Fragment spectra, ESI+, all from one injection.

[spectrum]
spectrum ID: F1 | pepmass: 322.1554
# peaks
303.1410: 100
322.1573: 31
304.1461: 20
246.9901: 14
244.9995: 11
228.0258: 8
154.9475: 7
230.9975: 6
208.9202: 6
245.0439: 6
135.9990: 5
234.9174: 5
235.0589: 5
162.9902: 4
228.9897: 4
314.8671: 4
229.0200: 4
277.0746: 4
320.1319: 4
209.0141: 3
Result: Best ion formula, uncertain: C19H20N3O2+. This scan alone may not settle the call. RT = 2.1 min

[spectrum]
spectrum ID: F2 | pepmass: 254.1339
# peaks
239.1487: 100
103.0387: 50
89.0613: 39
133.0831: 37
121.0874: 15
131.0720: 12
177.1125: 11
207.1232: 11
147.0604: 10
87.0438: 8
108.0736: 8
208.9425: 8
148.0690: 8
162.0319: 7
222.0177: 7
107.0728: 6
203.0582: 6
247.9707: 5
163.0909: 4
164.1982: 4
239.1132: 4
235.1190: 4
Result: By mass alone: 103.0387 C4H7O3+, 87.0438 C4H7O2+. RT = 2.0 min

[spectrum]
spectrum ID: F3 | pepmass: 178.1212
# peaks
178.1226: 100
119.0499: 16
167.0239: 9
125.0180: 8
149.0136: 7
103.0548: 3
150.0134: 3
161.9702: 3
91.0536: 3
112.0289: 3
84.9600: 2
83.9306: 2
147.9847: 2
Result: By mass alone: 91.0536 C7H7+. Commonly read as 91.0536 (benzyl or tropylium), though other structures fit. RT = 1.8 min

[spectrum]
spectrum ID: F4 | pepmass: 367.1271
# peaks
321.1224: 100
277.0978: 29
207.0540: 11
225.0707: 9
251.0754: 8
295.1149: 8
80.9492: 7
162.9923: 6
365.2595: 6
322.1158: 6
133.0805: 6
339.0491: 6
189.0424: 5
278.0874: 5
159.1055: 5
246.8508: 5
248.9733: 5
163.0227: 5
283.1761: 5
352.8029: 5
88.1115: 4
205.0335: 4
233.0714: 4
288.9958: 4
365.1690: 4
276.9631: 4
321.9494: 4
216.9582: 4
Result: C20H19N2O5+; most likely C20H18N2O5 as [M+H]+. No structure assigned. This scan alone may not settle the call. RT = 2.3 min.
Peaks:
  321.1224 C19H17N2O3+ loss of CH2O2
  277.0978 C17H13N2O2+ loss of C3H6O3
  233.0714 C15H9N2O+
  207.0540 C13H7N2O+

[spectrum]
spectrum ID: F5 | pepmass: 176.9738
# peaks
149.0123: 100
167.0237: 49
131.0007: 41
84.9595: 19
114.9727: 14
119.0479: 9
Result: Likely calcium adduct ion: CaC3H6N2O2Cl+. RT = 1.7 min

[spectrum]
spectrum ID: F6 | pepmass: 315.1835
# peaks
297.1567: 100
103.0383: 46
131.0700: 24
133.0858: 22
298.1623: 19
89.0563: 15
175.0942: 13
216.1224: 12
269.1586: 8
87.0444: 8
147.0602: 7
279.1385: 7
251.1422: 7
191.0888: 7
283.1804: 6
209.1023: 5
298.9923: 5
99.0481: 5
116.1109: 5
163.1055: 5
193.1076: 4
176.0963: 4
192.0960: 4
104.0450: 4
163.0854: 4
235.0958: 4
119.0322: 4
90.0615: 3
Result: Likely magnesium adduct ion: MgC15H31O3S+. RT = 2.2 min

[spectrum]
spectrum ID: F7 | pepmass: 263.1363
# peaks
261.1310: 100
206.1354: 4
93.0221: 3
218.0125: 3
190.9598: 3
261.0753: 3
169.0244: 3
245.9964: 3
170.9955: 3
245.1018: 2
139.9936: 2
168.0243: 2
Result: Best ion formula, uncertain: C12H20N2NaO3+. Another ion of the same compound would help confirm this. RT = 2.0 min

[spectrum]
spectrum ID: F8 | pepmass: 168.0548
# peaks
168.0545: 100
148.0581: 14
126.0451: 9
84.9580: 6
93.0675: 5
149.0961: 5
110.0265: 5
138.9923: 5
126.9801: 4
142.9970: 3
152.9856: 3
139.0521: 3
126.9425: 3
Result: Precursor loses C2H2O to 126.0451. RT = 2.3 min

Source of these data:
Source: Homo sapiens
MS platform: maXis
Study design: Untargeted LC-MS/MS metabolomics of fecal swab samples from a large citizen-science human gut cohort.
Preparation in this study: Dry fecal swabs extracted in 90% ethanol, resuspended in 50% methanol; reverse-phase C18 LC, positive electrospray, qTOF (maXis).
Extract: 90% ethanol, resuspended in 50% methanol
Material: feces
Title: AmericanGut3K dataset
Repository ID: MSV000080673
